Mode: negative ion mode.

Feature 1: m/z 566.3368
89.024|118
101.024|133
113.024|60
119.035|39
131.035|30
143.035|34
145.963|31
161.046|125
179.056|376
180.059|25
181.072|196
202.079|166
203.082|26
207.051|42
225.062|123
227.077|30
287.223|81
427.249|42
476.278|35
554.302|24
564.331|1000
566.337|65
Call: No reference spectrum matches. No formula scored well. By mass alone: 161.046 C6H9O5-, 113.024 C5H5O3-, 101.024 C4H5O3-, 89.024 C3H5O3-.

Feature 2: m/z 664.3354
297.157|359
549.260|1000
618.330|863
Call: Best ion formula, uncertain: C35H46N5O8-. Another ion of the same compound would help confirm this.
Fragment ions: 618.330 C34H44N5O6- loss of CH2O2; 549.260 C31H37N2O7- loss of C4H9N3O; 297.157 C13H21N4O4-

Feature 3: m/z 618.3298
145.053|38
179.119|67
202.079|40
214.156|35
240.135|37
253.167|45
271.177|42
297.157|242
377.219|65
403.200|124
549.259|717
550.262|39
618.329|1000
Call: Best ion formula, uncertain: C34H44N5O6-.
Fragment ions: 618.329 precursor; 549.259 C29H35N5O6-•; 403.200 C20H27N4O5-; 377.219 C19H29N4O4-; 297.157 C13H21N4O4-; 271.177 C12H23N4O3-; 240.135 C11H18N3O3-; 214.156 C10H20N3O2-; 179.119 C10H15N2O-

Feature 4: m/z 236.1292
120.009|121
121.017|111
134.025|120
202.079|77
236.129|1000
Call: Best ion formula, uncertain: C13H18NO3-.
Fragment ions: 236.129 precursor; 134.025 C7H4NO2- loss of C6H14O

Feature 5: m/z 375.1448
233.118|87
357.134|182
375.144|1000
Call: The ion is C20H23O7-. Another ion of the same compound would help confirm this.
Fragment ions: 375.144 precursor; 357.134 C20H21O6- loss of H2O; 233.118 C14H17O3- loss of C6H6O4

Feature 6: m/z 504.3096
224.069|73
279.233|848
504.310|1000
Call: C25H47NO7P-; most likely C25H48NO7P as [M-H]-. No structure assigned. Likely class: Glycerophospholipids.
Structure candidates for C25H48NO7P [M-H]-, most likely first: CCCCCC=CCC=CCCCCCCCC(=O)OC(CO)COP(=O)(O)OCCN(C)C (15%); CCCCCC=CCC=CCCCCCCCC(=O)OCC(O)COP(=O)(O)OCCN(C)C (in silico) (14%); something else (71%)
Fragment ions: 504.310 precursor; 279.233 C18H31O2-; 224.069 C7H15NO5P-

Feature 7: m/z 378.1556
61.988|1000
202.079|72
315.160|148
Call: The ion is C19H24NO7-.

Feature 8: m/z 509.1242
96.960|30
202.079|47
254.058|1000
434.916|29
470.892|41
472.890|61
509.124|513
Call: Possibly a dimer of the ion at 254.058. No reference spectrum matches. Ranked ion formulas (unconfirmed): C30H21O8-, score 0.52; C22H25N2O10S-, score 0.08. The first would be C30H22O8 as [M-H]-.

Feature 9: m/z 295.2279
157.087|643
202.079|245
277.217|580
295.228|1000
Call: Tentatively the lipid FA 18:2;O (C18H32O3, [M-H]-).
Fragment ions: 295.228 precursor; 277.217 C18H29O2- loss of H2O; 157.087 C8H13O3- loss of C10H18

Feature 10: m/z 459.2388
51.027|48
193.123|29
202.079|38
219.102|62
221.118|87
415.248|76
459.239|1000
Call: Best ion formula, uncertain: C26H35O7-.
Structure candidates for C26H36O7 [M-H]-, most likely first: CC12CCC(=O)C(CCC(=O)OC3CCC4C(CCC(=O)O)C(=O)CCC34C)C1CCC2=O (11%); CC(C)(CO)CCCc1cc(=O)cc(CCc2cc(=O)cc(CCCC(C)(C)C(=O)O)o2)o1 (4%); CCCC(Cc1c(O)cc(OC)c(C)c1O)C1(C)C(=O)C(C(=O)C(C)CC)=C(O)C(C)=C1O (3%); something else (82%)
Fragment ions: 459.239 precursor; 415.248 C25H35O5- loss of CO2; 221.118 C13H17O3-; 219.102 C13H15O3-; 193.123 C12H17O2-

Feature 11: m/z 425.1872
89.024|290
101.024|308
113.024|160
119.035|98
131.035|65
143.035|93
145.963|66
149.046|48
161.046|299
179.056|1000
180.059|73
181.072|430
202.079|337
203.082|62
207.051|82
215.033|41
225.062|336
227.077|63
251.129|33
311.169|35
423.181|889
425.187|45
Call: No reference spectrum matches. No formula scored well. By mass alone: 161.046 C6H9O5-, 143.035 C6H7O4-, 131.035 C5H7O4-, 119.035 C4H7O4-, 113.024 C5H5O3-, 101.024 C4H5O3-, 89.024 C3H5O3-. Possible markers: 161.046 (hexose fragment), 113.024 (hexuronic acid or hexose fragment), 89.024 (lactate).

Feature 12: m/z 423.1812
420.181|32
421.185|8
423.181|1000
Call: The ion is C25H27O6-. A better scan would help confirm this.

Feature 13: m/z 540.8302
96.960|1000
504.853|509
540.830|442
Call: Likely inorganic or metal-containing ion. A better scan would help confirm this.

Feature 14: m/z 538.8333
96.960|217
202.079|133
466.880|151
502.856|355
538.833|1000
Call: Likely inorganic or metal-containing ion.

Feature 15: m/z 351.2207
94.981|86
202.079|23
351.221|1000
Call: C17H35O5S-; most likely C17H36O5S as [M-H]-. No structure assigned. A better scan would help confirm this.
Structure candidates for C17H36O5S [M-H]-, most likely first: CCCCCCCCCCCCCCOCC(O)CS(=O)(=O)O (in silico) (7%); CCCCCCCCCCCCCCC(O)C(O)CS(=O)(=O)O (in silico) (6%); something else (87%)
Fragment ions: 351.221 precursor; 94.981 CH3O3S-

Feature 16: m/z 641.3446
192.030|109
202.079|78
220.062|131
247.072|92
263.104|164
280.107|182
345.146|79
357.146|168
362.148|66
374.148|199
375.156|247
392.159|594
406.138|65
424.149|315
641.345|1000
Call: Best ion formula, uncertain: C35H49N2O9-. Likely class: Carboxylic acids and derivatives.
Fragment ions: 641.345 precursor; 424.149 C19H24N2O9-•; 406.138 C19H22N2O8-•; 392.159 C19H24N2O7-•; 375.156 C19H23N2O6-; 374.148 C19H22N2O6-•; 362.148 C18H22N2O6-•; 357.146 C19H21N2O5-; 345.146 C18H21N2O5-; 280.107 C13H16N2O5-•; 263.104 C13H15N2O4-; 247.072 C12H11N2O4-; 220.062 C11H10NO4-; 192.030 C9H6NO4-

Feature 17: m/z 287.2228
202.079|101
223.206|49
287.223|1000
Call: Best ion formula, uncertain: C16H31O4-.

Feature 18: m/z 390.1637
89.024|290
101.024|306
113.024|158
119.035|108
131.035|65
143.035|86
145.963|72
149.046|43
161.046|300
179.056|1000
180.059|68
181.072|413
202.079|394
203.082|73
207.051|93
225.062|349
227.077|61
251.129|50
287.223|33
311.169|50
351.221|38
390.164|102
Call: The ion is C21H25O7-. What was isolated is the M+1 isotope of that ion.

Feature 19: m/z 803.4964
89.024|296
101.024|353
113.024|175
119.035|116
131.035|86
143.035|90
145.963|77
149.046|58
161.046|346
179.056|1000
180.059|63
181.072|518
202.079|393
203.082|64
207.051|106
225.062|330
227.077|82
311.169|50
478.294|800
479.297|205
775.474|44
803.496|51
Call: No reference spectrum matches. No formula scored well. By mass alone: 161.046 C6H9O5-, 149.046 C5H9O5-, 143.035 C6H7O4-, 131.035 C5H7O4-, 119.035 C4H7O4-, 113.024 C5H5O3-, 101.024 C4H5O3-, 89.024 C3H5O3-. Possible markers: 161.046 (hexose fragment), 113.024 (hexuronic acid or hexose fragment), 89.024 (lactate).

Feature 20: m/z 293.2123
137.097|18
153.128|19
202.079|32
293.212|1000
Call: C18H29O3-; most likely C18H30O3 as [M-H]-. No structure assigned.
Fragment ions: 293.212 precursor; 153.128 C10H17O- loss of C8H12O2; 137.097 C9H13O- loss of C9H16O2

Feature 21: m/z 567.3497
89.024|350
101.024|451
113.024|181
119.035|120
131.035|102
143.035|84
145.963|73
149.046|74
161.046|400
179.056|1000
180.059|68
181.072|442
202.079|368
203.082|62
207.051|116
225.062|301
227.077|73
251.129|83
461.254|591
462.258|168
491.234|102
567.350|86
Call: Probably LPC 18:1, C26H52NO7P, as [M+HCOO]-. What was isolated is the M+1 isotope of that ion.

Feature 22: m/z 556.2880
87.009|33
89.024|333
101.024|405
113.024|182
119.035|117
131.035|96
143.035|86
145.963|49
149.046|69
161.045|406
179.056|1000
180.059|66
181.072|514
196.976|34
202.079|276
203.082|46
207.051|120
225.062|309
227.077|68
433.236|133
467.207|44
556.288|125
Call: Tentatively the lipid SQMG 16:0 (C25H48O11S, [M-H]-). What was isolated is the M+1 isotope of that ion.
